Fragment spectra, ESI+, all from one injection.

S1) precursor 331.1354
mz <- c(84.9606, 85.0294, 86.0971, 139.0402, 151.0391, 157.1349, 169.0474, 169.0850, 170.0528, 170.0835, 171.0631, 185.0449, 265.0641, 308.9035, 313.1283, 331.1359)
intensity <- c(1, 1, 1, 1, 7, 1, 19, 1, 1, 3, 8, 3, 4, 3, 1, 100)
annotation <- c(NA, "C4H5O2+", NA, NA, "C8H7O3+", NA, "C6H10NaO4+", NA, NA, NA, "C6H12NaO4+", NA, NA, NA, NA, "C13H24NaO8+ precursor")
ID: Best ion formula, uncertain: C13H24NaO8+. tR 0.6 min.

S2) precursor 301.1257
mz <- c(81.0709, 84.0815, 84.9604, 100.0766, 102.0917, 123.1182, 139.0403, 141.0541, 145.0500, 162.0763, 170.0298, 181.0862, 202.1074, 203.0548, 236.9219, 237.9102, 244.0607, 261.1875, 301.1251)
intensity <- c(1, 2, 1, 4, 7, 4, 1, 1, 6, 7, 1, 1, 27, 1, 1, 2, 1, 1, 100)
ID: Best ion formula, uncertain: C12H22NaO7+. Another ion of the same compound would help confirm this. tR 0.6 min.

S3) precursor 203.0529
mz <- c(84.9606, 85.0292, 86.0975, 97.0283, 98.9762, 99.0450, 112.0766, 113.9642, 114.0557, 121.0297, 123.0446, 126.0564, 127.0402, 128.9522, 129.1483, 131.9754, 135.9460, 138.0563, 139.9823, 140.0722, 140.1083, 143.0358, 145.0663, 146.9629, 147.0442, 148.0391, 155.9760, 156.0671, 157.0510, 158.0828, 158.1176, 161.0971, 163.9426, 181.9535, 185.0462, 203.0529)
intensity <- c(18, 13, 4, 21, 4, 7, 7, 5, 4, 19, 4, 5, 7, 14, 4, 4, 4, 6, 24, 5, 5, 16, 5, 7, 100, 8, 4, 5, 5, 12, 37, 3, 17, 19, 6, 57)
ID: Best ion formula, uncertain: C6H12NaO6+. This scan alone may not settle the call. Some main peaks are unassigned, so the spectrum may be mixed. tR 0.5 min.

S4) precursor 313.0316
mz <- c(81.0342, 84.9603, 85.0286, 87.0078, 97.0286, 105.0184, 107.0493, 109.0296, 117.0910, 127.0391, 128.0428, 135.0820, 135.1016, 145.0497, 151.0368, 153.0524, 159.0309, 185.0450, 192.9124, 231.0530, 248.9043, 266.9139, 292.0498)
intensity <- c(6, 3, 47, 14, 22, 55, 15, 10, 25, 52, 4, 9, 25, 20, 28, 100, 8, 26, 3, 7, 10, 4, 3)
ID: Formula candidates: C14H10NaO7+ 0.09. Low-mass fragments fit 145.0497 C6H9O4+, 127.0391 C6H7O3+, 117.0910 C6H13O2+, 107.0493 C7H7O+, 105.0184 C3H5O4+, 97.0286 C5H5O2+, 87.0078 C3H3O3+, 85.0286 C4H5O2+, 81.0342 C5H5O+. tR 0.6 min.

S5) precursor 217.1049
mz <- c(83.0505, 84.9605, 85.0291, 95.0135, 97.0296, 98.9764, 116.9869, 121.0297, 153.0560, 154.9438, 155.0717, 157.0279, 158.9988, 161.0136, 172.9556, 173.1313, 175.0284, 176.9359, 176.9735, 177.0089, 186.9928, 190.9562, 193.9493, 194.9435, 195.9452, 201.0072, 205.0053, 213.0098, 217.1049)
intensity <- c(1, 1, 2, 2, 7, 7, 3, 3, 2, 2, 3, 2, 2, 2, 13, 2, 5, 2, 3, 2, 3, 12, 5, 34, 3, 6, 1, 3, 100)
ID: Reads as inorganic or metal-containing ion. This scan alone may not settle the call. tR 0.5 min.

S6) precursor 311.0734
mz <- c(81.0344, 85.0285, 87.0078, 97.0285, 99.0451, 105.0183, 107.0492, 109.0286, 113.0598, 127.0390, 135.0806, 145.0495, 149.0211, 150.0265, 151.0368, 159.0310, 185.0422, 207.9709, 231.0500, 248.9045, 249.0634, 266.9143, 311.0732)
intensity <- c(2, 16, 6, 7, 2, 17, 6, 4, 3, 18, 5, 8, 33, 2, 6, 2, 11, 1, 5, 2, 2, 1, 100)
annotation <- c("C5H5O+", "C4H5O2+", "C3H3O3+", "C5H5O2+", NA, "C3H5O4+", "C7H7O+", "C6H5O2+", "C6H9O2+", "C6H7O3+", "C9H11O+", "C6H9O4+", "C6H6NaO3+", NA, "C6H8NaO3+", NA, "C6H10NaO5+", NA, "C9H11O7+ (C3H5NaO lost)", NA, NA, NA, "C12H16NaO8+ precursor")
ID: Best ion formula, uncertain: C12H16NaO8+. Possibly formed in the source. tR 0.5 min.

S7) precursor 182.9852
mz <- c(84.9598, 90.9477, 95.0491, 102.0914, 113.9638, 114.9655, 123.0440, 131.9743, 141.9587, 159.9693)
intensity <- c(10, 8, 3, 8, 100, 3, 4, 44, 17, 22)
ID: Reads as inorganic or metal-containing ion. tR 0.5 min.

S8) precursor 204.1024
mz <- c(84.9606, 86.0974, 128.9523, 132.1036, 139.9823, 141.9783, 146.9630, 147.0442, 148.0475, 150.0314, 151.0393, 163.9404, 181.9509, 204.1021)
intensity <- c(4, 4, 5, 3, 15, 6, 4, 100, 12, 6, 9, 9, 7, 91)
annotation <- c(NA, NA, NA, NA, NA, NA, NA, "C9H7O2+ (C3H7N lost)", NA, NA, NA, NA, NA, "C12H14NO2+ precursor")
ID: Best ion formula, uncertain: C12H14NO2+. tR 0.6 min.

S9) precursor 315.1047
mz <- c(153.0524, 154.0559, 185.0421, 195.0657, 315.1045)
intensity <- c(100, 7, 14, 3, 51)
annotation <- c("C6H10NaO3+", NA, "C6H10NaO5+", NA, "C12H20NaO8+ precursor")
ID: C12H20NaO8+; most likely C12H20O8 as [M+Na]+. No structure assigned. This scan alone may not settle the call. tR 0.6 min.

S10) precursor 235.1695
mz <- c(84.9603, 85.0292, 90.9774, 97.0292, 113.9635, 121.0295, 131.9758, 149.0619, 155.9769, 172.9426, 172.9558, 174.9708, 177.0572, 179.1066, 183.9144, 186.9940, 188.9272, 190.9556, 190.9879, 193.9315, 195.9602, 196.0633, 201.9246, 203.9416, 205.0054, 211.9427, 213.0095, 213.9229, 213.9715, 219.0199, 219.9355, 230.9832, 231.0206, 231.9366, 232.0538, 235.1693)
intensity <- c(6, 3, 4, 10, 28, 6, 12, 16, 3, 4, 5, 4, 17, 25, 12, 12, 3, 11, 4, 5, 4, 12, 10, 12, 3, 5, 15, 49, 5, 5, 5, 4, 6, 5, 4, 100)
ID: C15H23O2+; most likely C15H22O2 as [M+H]+. No structure assigned. Some main peaks are unassigned, so the spectrum may be mixed. tR 0.5 min.

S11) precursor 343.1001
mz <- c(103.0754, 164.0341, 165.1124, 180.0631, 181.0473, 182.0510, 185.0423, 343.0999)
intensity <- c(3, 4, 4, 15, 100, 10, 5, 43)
annotation <- c(NA, NA, "C7H17O4+", NA, "C7H10NaO4+", NA, "C6H10NaO5+", "C13H20NaO9+ precursor")
ID: Best ion formula, uncertain: C13H20NaO9+. tR 0.5 min.

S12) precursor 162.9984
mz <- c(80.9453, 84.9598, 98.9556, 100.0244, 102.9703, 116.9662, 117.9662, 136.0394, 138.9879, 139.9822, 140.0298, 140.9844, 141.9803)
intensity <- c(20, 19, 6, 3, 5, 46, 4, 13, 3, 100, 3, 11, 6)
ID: Reads as inorganic or metal-containing ion. tR 0.6 min.

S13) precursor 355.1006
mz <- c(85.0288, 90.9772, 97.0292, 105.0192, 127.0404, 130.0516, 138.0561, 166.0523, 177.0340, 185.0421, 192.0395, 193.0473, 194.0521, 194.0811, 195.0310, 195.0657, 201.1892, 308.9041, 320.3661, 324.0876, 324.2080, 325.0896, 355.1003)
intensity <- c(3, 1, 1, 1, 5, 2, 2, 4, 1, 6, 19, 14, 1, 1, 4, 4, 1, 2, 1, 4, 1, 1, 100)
annotation <- c("C4H5O2+", NA, "C5H5O2+", "C3H5O4+", NA, NA, NA, NA, NA, "C6H10NaO5+", "C8H9NaO4+•", "C8H10NaO4+", NA, NA, NA, "C10H11O4+", NA, NA, NA, NA, NA, NA, "C14H20NaO9+ precursor")
ID: [M+Na]+ of C14H20O9; a weak lead is Leonuriside A, COc1cc(O)cc(OC)c1OC1OC(CO)C(O)C(O)C1O or something close to it. Likely class: Organooxygen compounds. tR 0.6 min.
Chance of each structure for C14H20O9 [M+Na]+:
Leonuriside A, COc1cc(O)cc(OC)c1OC1OC(CO)C(O)C(O)C1O, p=0.18
Koaburaside, COc1cc(OC2OC(CO)C(O)C(O)C2O)cc(OC)c1O, p=0.08
none of these, p=0.74

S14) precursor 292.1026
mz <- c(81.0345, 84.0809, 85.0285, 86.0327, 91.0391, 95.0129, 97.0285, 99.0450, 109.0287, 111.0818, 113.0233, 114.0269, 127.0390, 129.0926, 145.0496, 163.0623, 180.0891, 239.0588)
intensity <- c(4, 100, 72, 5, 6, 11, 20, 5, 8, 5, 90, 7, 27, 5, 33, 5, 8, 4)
annotation <- c("C5H5O+", NA, "C4H5O2+", NA, "C3H7O3+", "C5H3O2+", "C5H5O2+", "C5H7O2+", "C6H5O2+", NA, "C5H5O3+", NA, "C6H7O3+", NA, "C6H9O4+", NA, NA, NA)
ID: Best ion formula, uncertain: C11H18NO8+. tR 0.6 min.

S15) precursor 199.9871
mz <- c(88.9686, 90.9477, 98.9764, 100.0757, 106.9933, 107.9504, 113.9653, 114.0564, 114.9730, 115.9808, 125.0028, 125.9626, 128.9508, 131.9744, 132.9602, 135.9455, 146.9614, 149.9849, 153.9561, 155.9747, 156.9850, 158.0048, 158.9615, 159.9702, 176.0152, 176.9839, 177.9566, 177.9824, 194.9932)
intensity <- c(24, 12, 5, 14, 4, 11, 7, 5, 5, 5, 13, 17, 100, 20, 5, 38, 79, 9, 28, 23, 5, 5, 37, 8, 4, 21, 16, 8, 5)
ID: Reads as inorganic or metal-containing ion. tR 0.6 min.

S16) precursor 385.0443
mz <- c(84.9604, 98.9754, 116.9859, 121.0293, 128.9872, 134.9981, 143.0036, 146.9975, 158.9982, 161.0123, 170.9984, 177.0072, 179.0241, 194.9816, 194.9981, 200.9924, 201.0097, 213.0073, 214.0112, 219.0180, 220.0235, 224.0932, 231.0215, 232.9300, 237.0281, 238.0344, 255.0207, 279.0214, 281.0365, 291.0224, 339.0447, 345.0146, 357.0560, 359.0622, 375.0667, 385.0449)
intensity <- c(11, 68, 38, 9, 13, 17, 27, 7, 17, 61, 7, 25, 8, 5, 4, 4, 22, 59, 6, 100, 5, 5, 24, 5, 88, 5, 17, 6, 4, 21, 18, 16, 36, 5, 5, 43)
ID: Reads as metal adduct ion. tR 0.5 min.

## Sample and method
Organism: Zea mays
Mass spectrometer: Q-Exactive
Study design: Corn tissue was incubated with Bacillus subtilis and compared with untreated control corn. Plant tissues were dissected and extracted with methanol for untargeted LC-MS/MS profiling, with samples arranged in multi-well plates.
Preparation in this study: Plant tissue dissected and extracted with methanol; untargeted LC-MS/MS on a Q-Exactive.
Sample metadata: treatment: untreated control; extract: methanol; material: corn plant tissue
Dataset: Corn-Bacillus Interaction V
MassIVE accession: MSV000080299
